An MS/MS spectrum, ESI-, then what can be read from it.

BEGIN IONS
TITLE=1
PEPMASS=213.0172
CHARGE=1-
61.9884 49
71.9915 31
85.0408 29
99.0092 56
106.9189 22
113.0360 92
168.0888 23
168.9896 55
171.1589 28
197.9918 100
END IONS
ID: Composition C6H10ClO6-; not identified further. This scan alone may not settle the call. It comes off at 227 s. Collision energy 77.

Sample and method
Species: Mus musculus
MS platform: Thermo orbitrap exploris 240
Study design: Differentiated mouse brown adipocytes, control (empty vector) and MBC knockout, were traced with 13C-labelled branched-chain amino acids (Leu, Ile, Val) to follow carbon flux. Cells were collected at 2, 6 and 24 h after switching to the tracer medium, with unlabeled control cells.
Material: differentiated brown adipocytes
Treatment: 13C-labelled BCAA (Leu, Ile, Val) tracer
Time: 24 h
Genotype: MBC knockout
Sample: chromatography: HILIC; ACQUITY UPLC BEH Amide (100 × 2.1mm, 1.7um)
Project: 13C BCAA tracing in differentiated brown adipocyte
